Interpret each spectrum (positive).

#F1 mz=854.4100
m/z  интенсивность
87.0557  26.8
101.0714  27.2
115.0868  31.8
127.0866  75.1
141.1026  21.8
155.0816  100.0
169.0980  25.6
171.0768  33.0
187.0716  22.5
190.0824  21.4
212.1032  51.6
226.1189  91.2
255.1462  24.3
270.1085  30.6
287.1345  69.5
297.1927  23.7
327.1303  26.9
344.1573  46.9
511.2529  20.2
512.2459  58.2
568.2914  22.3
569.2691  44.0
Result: Fragments with one fitting formula: 141.1026 C7H13N2O+, 115.0868 C5H11N2O+, 101.0714 C4H9N2O+, 87.0557 C3H7N2O+. Observed at 1.6 min.

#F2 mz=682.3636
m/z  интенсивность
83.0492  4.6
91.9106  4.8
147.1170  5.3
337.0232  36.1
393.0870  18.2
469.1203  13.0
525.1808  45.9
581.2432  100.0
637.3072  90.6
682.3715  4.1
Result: Losses from the precursor: C2H7N to 637.3072. Fragments with one fitting formula: 147.1170 C11H15+. Observed at 5.6 min.

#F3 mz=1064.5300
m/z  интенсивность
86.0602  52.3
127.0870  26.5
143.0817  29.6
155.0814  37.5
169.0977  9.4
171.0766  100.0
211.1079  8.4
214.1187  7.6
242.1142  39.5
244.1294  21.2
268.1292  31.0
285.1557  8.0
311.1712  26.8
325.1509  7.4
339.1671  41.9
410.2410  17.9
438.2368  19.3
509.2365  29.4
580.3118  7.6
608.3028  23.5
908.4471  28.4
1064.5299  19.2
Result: Fragments with one fitting formula: 171.0766 C7H11N2O3+, 143.0817 C6H11N2O2+, 127.0870 C6H11N2O+, 86.0602 C4H8NO+. Observed at 1.9 min.

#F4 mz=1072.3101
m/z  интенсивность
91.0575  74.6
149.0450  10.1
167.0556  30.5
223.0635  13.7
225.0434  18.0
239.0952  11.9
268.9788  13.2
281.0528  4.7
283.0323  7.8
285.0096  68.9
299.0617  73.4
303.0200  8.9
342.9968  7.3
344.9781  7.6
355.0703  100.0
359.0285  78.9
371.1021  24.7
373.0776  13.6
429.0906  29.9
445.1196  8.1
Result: Likely siloxane background ion. Observed at 5.7 min.

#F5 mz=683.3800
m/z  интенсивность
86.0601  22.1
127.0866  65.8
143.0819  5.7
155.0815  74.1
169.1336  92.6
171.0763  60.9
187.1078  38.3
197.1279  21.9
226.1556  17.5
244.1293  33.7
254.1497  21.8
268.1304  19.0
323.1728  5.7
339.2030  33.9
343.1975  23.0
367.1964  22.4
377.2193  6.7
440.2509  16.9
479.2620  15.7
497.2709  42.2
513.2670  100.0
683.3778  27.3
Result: Fragments with one fitting formula: 171.0763 C7H11N2O3+, 86.0601 C4H8NO+. Observed at 2.0 min.

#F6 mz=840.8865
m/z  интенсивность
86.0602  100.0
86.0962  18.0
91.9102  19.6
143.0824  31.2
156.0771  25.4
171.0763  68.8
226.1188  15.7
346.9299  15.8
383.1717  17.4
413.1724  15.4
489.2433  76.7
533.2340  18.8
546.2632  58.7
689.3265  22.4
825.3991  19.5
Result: Fragments with one fitting formula: 171.0763 C7H11N2O3+, 86.0962 C5H12N+, 86.0602 C4H8NO+. Often a marker: 86.0962 (leucine or isoleucine immonium); isomers are possible. Observed at 1.8 min.

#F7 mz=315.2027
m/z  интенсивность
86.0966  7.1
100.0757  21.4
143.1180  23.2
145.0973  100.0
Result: Tentative composition C14H27N4O4+. Observed at 0.6 min.
Peaks: 86.0966 = C5H12N+; 100.0757 = C5H10NO+; 143.1180 = C7H15N2O+; 145.0973 = C6H13N2O2+

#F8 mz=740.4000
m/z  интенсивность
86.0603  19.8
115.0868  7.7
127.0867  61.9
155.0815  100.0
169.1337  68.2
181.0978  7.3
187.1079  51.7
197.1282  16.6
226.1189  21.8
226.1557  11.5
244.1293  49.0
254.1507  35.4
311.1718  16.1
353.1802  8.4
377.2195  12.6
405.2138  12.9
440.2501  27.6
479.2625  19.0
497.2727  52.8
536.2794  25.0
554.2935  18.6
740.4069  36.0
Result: Fragments with one fitting formula: 115.0868 C5H11N2O+, 86.0603 C4H8NO+. Observed at 2.0 min.

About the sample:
Mass spectrometer: Q Exactive
Preparation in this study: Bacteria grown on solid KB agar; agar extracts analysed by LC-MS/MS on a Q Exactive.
Sample: run type: medium control; medium: KB agar
Title: Pseud Bac interaction
Tags: Bacterial interactions
